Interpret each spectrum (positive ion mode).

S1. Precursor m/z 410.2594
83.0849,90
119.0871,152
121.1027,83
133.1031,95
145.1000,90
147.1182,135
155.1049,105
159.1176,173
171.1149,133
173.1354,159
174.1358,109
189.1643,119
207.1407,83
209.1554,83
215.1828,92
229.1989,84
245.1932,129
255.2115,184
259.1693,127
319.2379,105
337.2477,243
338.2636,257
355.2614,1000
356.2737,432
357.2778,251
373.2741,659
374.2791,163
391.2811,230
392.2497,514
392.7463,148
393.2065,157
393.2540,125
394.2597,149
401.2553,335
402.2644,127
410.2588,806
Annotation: Neutral losses: H2O to 392.2497. Small ions: 159.1176 C12H15+, 121.1027 C9H13+, 83.0849 C6H11+. Retention time: 367 s.

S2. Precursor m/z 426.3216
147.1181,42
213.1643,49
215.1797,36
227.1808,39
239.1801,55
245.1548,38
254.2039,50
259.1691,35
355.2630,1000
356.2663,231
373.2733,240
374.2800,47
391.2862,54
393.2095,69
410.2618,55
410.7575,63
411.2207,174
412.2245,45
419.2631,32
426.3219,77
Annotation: C24H44NO5+; most likely C24H40O5 as [M+NH4]+. No structure assigned. This scan alone may not settle the call. Confidence 0.83. Retention time: 343 s.
Chance of each structure for C24H40O5 [M+NH4]+: 0.09 cholic acid, CC(CCC(=O)O)C1CCC2C3C(O)CC4CC(O)CCC4(C)C3CC(O)C12C | 0.05 1,3,12-Trihydroxycholan-24-oic acid, CC(CCC(=O)O)C1CCC2C3CCC4CC(O)CC(O)C4(C)C3CC(O)C12C | 0.04 1beta,3alpha,7alpha-Trihydroxy-5beta-cholan-24-oic Acid, CC(CCC(=O)O)C1CCC2C3C(O)CC4CC(O)CC(O)C4(C)C3CCC12C | 0.03 avicholic acid, CC(CCC(=O)O)C1C(O)CC2C3C(O)CC4CC(O)CCC4(C)C3CCC21C | 0.79 none of these
Peak formulas, by exact mass: m/z 426.3219 C24H44NO5+ (precursor) | m/z 391.2862 C24H39O4+ (H2O + NH3 lost) | m/z 373.2733 C24H37O3+ (2 H2O + NH3 lost) | m/z 355.2630 C24H35O2+ (H9NO3 lost) | m/z 213.1643 C16H21+ | m/z 147.1181 C11H15+

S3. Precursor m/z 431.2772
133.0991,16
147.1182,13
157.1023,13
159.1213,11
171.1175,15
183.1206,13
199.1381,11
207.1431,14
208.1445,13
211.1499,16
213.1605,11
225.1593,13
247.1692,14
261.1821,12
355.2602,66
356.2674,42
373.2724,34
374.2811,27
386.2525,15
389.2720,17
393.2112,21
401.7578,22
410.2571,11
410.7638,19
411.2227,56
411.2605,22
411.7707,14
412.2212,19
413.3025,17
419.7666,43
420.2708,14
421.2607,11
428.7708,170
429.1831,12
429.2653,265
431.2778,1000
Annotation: Ion formula C24H40NaO5+; adduct and structure open. Retention time: 334 s.

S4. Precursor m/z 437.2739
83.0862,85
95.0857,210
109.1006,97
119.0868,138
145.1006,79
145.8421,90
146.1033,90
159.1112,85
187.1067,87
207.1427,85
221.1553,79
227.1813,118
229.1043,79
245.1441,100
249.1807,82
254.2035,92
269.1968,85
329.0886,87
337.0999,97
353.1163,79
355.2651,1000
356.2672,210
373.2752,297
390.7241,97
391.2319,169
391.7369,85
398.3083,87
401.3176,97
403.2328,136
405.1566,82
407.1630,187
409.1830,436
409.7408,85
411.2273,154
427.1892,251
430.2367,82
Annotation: Neutral losses: C2H6O to 391.2319. Small ions: 83.0862 C6H11+. Retention time: 340 s.

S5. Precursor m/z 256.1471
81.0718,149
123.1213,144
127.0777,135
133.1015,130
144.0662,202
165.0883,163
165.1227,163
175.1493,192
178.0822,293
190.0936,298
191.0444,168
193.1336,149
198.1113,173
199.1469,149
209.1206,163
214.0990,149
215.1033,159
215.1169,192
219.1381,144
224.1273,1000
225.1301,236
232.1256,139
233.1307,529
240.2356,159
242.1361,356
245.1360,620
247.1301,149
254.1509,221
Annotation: Neutral losses: C3H6 to 214.0990. Small ions: 165.1227 C6H17N2O3+. Retention time: 359 s.

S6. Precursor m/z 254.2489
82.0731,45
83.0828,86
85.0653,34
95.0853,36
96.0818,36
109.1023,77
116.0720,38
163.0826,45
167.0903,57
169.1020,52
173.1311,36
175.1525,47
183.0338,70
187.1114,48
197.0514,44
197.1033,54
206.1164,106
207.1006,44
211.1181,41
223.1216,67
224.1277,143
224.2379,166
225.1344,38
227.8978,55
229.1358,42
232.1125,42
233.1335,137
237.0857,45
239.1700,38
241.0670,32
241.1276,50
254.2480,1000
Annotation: Best ion formula, uncertain: C16H32NO+. This scan alone may not settle the call. Retention time: 362 s.

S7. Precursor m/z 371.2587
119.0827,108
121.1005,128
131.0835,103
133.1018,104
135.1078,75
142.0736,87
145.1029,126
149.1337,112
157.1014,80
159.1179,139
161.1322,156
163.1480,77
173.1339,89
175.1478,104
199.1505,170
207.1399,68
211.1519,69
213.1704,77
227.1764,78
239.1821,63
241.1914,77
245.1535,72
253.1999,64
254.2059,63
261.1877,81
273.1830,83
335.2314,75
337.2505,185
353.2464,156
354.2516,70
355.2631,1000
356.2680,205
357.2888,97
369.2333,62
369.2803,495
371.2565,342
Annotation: Ion formula C24H35O3+; adduct and structure open. Retention time: 362 s.

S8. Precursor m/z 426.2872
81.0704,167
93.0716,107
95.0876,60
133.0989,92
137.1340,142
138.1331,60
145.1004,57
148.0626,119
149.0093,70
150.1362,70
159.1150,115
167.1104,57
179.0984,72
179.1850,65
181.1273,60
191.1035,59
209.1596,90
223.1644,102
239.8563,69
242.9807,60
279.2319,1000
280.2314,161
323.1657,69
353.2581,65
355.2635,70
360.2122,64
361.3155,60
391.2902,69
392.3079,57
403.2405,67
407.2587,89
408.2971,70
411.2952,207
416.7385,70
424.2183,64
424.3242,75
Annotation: Best ion formula, uncertain: C23H40NO6+. This scan alone may not settle the call. Confidence 0.75. Retention time: 362 s.
Peak formulas, by exact mass: m/z 279.2319 C18H31O2+ | m/z 149.0093 C4H5O6+ | m/z 145.1004 C11H13+ | m/z 137.1340 C10H17+ | m/z 93.0716 C7H9+ | m/z 81.0704 C6H9+

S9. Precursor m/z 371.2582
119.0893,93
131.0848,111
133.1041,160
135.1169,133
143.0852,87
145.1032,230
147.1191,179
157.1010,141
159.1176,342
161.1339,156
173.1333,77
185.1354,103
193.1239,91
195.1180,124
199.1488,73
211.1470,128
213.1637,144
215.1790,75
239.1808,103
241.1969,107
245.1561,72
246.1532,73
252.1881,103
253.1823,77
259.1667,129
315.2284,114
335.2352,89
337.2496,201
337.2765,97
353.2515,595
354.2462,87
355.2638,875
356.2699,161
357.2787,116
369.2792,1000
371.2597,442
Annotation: Ion formula C24H35O3+; adduct and structure open. Retention time: 363 s.

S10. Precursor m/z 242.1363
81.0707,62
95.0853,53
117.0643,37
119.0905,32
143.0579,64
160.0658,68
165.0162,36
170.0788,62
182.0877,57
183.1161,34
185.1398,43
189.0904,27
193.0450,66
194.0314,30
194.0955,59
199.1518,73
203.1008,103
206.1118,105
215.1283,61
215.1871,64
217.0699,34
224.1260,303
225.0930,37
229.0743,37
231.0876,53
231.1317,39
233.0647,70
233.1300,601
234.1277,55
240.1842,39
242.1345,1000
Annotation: Neutral losses: H2O to 224.1260. Retention time: 346 s.

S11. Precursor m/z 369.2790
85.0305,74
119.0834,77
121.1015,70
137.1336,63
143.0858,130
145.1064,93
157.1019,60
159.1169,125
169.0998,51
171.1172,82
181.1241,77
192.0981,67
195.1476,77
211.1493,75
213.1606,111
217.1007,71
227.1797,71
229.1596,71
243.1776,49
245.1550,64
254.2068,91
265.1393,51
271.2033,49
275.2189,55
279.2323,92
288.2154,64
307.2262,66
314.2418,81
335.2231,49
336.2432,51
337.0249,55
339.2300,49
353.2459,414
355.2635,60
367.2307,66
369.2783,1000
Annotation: Best ion formula, uncertain: C25H37O2+. Confidence 0.57. Retention time: 365 s.
Peak formulas, by exact mass: m/z 369.2783 C25H37O2+ (precursor) | m/z 355.2635 C24H35O2+ (CH2 lost) | m/z 353.2459 C24H33O2+ (CH4 lost) | m/z 339.2300 C23H31O2+ (C2H6 lost) | m/z 279.2323 C18H31O2+ (C7H6 lost) | m/z 245.1550 C16H21O2+ | m/z 229.1596 C16H21O+ | m/z 227.1797 C17H23+ | m/z 211.1493 C16H19+ | m/z 181.1241 C11H17O2+ | m/z 171.1172 C13H15+ | m/z 169.0998 C13H13+ | m/z 159.1169 C12H15+ | m/z 157.1019 C12H13+ | m/z 143.0858 C11H11+ | m/z 137.1336 C10H17+ | m/z 121.1015 C9H13+

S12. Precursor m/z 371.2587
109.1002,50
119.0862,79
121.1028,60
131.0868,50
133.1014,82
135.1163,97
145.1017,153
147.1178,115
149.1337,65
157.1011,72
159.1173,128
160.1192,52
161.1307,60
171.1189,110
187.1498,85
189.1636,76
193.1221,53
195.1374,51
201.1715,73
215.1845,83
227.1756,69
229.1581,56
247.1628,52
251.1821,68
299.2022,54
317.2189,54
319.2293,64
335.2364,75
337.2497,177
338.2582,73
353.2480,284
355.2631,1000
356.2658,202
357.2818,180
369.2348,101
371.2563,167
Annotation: Best ion formula, uncertain: C24H35O3+. Retention time: 361 s.

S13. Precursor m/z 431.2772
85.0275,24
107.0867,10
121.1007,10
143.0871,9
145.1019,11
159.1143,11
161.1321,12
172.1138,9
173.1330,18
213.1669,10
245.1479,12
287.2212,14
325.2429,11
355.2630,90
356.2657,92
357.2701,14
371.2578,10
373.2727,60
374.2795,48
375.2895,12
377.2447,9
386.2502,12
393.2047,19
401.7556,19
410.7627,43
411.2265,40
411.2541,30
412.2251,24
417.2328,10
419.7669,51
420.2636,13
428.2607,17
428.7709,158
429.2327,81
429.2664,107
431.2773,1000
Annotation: Best ion formula, uncertain: C24H40NaO5+. Retention time: 335 s.

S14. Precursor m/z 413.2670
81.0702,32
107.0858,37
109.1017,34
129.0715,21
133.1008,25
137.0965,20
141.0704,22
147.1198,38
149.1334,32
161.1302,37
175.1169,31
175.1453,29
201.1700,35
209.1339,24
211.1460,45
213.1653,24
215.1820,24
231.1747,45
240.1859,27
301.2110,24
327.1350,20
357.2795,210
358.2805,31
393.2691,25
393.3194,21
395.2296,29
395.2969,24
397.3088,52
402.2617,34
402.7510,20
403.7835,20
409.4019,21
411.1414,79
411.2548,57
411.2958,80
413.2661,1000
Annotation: [M+Na]+ of C24H38O4; a weak lead is 7alpha-hydroxy-3-oxo-5beta-cholan-24-oate, CC(CCC(=O)O)C1CCC2C3C(O)CC4CC(=O)CCC4(C)C3CCC12C or something close to it. This scan alone may not settle the call. Confidence 0.52. Retention time: 356 s.
Chance of each structure for C24H38O4 [M+Na]+: 0.19 3a,7k-chenodeoxy-cholic-acid, CC(CCC(=O)O)C1CCC2C3C(=O)CC4CC(O)CCC4(C)C3CCC12C | 0.06 12-Ketolithocholic acid, CC(CCC(=O)O)C1CCC2C3CCC4CC(O)CCC4(C)C3CC(=O)C12C | 0.05 12alpha-hydroxy-3-oxo-5beta-cholan-24-oate, CC(CCC(=O)O)C1CCC2C3CCC4CC(=O)CCC4(C)C3CC(O)C12C | 0.05 Apocholic acid, CC(CCC(=O)O)C1CCC2=C3CCC4CC(O)CCC4(C)C3CC(O)C21C | 0.04 7alpha-hydroxy-3-oxo-5beta-cholan-24-oate, CC(CCC(=O)O)C1CCC2C3C(O)CC4CC(=O)CCC4(C)C3CCC12C | 0.61 none of these
Peak formulas, by exact mass: m/z 413.2661 C24H38NaO4+ (precursor) | m/z 215.1820 C16H23+ | m/z 213.1653 C16H21+ | m/z 209.1339 C16H17+ | m/z 149.1334 C11H17+ | m/z 141.0704 C11H9+ | m/z 137.0965 C9H13O+ | m/z 133.1008 C10H13+ | m/z 129.0715 C10H9+ | m/z 109.1017 C8H13+ | m/z 107.0858 C8H11+ | m/z 81.0702 C6H9+

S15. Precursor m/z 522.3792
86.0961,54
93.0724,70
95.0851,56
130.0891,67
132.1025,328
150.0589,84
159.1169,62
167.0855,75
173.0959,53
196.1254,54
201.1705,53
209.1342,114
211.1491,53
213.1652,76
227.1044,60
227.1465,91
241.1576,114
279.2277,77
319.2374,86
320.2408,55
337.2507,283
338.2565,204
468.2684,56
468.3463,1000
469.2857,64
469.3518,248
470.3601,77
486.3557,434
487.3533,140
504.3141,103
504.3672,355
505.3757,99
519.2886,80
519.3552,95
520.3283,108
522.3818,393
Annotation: Likely Leucocholic acid, CC(C)CC(NC(=O)CCC(C)C1CCC2C3C(O)CC4CC(O)CCC4(C)C3CC(O)C12C)C(=O)O or a close isomer (C30H51NO6, [M+H]+). Class: Steroids and steroid derivatives. Confidence 0.84. Retention time: 364 s.
Chance of each structure for C30H51NO6 [M+H]+: 0.31 Leucocholic acid, CC(C)CC(NC(=O)CCC(C)C1CCC2C3C(O)CC4CC(O)CCC4(C)C3CC(O)C12C)C(=O)O | 0.09 Ile-CA, CCC(C)C(NC(=O)CCC(C)C1CCC2C3C(O)CC4CC(O)CCC4(C)C3CC(O)C12C)C(=O)O | 0.07 CC(CCC(=O)NCCCCCC(=O)O)C1CCC2C3C(O)CC4CC(O)CCC4(C)C3CC(O)C12C | 0.53 none of these
Peak formulas, by exact mass: m/z 522.3818 C30H52NO6+ (precursor) | m/z 504.3672 C30H50NO5+ (H2O lost) | m/z 486.3557 C30H48NO4+ (2 H2O lost) | m/z 468.3463 C30H46NO3+ (3 H2O lost) | m/z 338.2565 C16H36NO6+ | m/z 320.2408 C16H34NO5+ | m/z 241.1576 C17H21O+ | m/z 213.1652 C16H21+ | m/z 211.1491 C16H19+ | m/z 209.1342 C16H17+ | m/z 173.0959 C12H13O+ | m/z 167.0855 C13H11+ | m/z 159.1169 C12H15+ | m/z 132.1025 C6H14NO2+ | m/z 95.0851 C7H11+ | m/z 86.0961 C5H12N+

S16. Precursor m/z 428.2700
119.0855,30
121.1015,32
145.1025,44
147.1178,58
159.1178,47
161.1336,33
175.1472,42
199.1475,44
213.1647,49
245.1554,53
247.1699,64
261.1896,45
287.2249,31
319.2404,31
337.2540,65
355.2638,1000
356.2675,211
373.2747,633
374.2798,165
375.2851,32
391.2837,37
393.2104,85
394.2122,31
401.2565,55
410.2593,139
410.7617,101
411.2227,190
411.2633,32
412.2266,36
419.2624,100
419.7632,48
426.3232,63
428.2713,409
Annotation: Neutral losses: H2O to 410.2593. Small ions: 147.1178 C11H15+. Retention time: 335 s.

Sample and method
Source: Mus musculus
Instrument: maXis
Preparation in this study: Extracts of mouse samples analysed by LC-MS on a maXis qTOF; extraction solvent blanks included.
Sample metadata: model: STAM; genotype: Cd8a knockout
Project: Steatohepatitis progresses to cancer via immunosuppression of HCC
Keywords: HCC, NAFLD, NASH
